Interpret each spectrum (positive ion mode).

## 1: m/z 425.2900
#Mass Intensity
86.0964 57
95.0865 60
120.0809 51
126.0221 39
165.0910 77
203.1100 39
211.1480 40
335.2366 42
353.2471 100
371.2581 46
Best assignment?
Mass differences fit 3 H2O to 371.2581. Fragments with one fitting formula: 120.0809 C8H10N+, 95.0865 C7H11+, 86.0964 C5H12N+. Often a marker: 120.0809 (phenylalanine immonium), 86.0964 (leucine or isoleucine immonium); isomers are possible. No confident formula. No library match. Eluted at 3.1 min.

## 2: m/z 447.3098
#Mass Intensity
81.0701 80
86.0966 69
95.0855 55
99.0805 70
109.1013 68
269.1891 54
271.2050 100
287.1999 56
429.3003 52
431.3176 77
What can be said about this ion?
Mass differences fit H2O to 429.3003. Fragments with one fitting formula: 109.1013 C8H13+, 95.0855 C7H11+, 86.0966 C5H12N+, 81.0701 C6H9+. Often a marker: 86.0966 (leucine or isoleucine immonium); isomers are possible. No confident formula. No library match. Eluted at 3.2 min.

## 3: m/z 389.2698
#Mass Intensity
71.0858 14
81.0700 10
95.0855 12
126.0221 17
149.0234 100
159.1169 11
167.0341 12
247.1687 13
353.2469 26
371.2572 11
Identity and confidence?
Mass differences fit 2 H2O to 353.2469. Fragment formulas: 353.2469 C24H33O2+, 247.1687 C16H23O2+, 149.0234 C8H5O3+, 71.0858 C5H11+. Ion C24H37O4+, likely [M+H]+ of C24H36O4; structure open. Eluted at 3.1 min.

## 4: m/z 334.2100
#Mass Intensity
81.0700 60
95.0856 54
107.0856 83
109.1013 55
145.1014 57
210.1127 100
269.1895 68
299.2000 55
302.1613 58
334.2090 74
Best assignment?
The ion is C20H29O4+. The selected precursor is its M+1 isotope peak. Eluted at 3.2 min.

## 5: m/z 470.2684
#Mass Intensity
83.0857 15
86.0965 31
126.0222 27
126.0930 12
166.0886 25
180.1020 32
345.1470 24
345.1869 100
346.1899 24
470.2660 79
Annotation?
Fragments with one fitting formula: 86.0965 C5H12N+, 83.0857 C6H11+. Often a marker: 86.0965 (leucine or isoleucine immonium); isomers are possible. No confident formula. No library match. Eluted at 3.2 min.

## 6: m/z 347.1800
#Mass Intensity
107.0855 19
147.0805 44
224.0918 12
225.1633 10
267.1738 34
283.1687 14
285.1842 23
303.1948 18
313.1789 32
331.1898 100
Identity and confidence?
Reads as calcium adduct ion (CaC15H33NO3S+). Eluted at 3.2 min.

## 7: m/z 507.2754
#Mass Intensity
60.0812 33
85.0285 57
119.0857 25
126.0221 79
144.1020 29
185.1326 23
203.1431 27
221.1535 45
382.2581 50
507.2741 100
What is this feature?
Main product ions: 382.2581 C21H36NO5+, 221.1535 C14H21O2+, 126.0221 C2H8NO3S+, 85.0285 C4H5O2+. Ion C23H43N2O8S+, likely [M+H]+ of C23H42N2O8S; structure open. Eluted at 3.2 min.
Ranked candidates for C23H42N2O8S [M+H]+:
  C[N+](C)(C)CC(CC(=O)[O-])OC(=O)CCCCCCCC=CCCCC(=O)NCCS(=O)(=O)O (in silico) (0.11)
  something else (0.89)

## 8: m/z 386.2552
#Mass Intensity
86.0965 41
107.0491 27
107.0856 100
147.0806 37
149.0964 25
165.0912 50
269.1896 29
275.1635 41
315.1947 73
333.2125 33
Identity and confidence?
Fragments: 315.1947 C20H27O3+, 275.1635 C17H23O3+, 165.0912 C10H13O2+, 107.0856 C8H11+. Best ion formula, uncertain: C20H36NO6+. Eluted at 3.2 min.

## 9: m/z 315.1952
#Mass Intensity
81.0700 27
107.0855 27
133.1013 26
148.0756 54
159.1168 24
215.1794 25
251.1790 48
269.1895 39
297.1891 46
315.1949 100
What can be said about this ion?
Mass differences fit CH2O2 to 269.1895, CH2O2 + H2O to 251.1790. Fragments with one fitting formula: 159.1168 C12H15+, 133.1013 C10H13+, 107.0855 C8H11+, 81.0700 C6H9+. No confident formula. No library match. Eluted at 3.2 min.

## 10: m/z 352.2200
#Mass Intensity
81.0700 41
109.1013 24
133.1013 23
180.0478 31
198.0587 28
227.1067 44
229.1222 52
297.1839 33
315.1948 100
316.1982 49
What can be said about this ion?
Reads as calcium adduct ion (CaC15H38NO3S+). Eluted at 3.2 min.

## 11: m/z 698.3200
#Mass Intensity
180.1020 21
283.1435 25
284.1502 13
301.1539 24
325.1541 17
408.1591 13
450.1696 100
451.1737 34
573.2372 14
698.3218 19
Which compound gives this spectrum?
Fragments: 573.2372 C28H37N4O7S+, 408.1591 C19H26N3O5S+, 180.1020 C10H14NO2+. Ion C35H48N5O8S+, likely [M+H]+ of C35H47N5O8S; structure open. Eluted at 3.2 min.

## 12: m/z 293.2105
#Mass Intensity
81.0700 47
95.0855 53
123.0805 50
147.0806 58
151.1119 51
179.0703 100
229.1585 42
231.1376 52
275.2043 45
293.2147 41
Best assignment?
Fragments with one fitting formula: 95.0855 C7H11+, 81.0700 C6H9+. No confident formula. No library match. Eluted at 3.1 min.

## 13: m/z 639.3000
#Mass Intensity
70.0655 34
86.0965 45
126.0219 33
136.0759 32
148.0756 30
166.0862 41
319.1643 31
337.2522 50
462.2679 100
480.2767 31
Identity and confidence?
Fragments: 166.0862 C9H12NO2+, 86.0965 C5H12N+, 70.0655 C4H8N+. Best ion formula, uncertain: C28H51N2O10S2+. Eluted at 3.2 min.
Ranked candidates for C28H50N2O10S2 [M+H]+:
  CC(CCC(=O)NCCS(=O)(=O)O)C1CCC2C3C(O)CC4CC(OS(=O)(=O)OCCN)CCC4(C)C3CC(O)C12C (in silico) (0.10)
  something else (0.90)

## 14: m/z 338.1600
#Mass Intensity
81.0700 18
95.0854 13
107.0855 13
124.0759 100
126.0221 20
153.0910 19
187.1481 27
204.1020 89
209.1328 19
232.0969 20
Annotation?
Best ion formula, uncertain: C14H28NO6S+. This scan alone may not settle the call. Eluted at 3.1 min.
Ranked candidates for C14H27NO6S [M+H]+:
  O=C(O)CCCCCCCCCCC(=O)NCCS(=O)(=O)O (in silico) (0.11)
  something else (0.89)

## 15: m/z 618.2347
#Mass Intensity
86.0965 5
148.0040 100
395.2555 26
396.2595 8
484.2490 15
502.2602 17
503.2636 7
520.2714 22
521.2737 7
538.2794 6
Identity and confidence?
Peaks explained: 538.2794 C26H45NNaO7S+, 520.2714 C26H43NNaO6S+, 86.0965 C5H12N+. Tentatively 3-Sulfocholyltaurine, CC(CCC(=O)NCCS(=O)(=O)O)C1CCC2C3C(O)CC4CC(OS(=O)(=O)O)CCC4(C)C3CC(O)C12C or a related isomer (C26H45NO10S2, [M+Na]+). Likely class: Steroids and steroid derivatives. Eluted at 3.1 min.
Ranked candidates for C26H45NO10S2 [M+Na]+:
  3-Sulfocholyltaurine, CC(CCC(=O)NCCS(=O)(=O)O)C1CCC2C3C(O)CC4CC(OS(=O)(=O)O)CCC4(C)C3CC(O)C12C (0.14)
  CC(CCC(=O)NCCS(=O)(=O)O)C1CCC2C3C(OS(=O)(=O)O)CC4CC(O)CCC4(C)C3CC(O)C12C (0.09)
  CC(CCC(=O)NCCS(=O)(=O)O)C1CCC2C3C(OS(=O)(=O)O)C(O)C4CC(O)CCC4(C)C3CCC12C (0.07)
  something else (0.70)

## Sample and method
Sample origin: Mus musculus
Acquired on: Q Exactive
Study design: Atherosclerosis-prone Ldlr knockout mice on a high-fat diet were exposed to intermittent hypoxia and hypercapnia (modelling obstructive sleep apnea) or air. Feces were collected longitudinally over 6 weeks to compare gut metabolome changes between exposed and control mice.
Method: RPLC positive mode Q Exactive
Time: age 11.5 weeks
Genotype: Ldlr knockout
Treatment: intermittent hypoxia and hypercapnia
Medium: high-fat diet
Material: feces
Health: obstructive sleep apnea model
Dataset: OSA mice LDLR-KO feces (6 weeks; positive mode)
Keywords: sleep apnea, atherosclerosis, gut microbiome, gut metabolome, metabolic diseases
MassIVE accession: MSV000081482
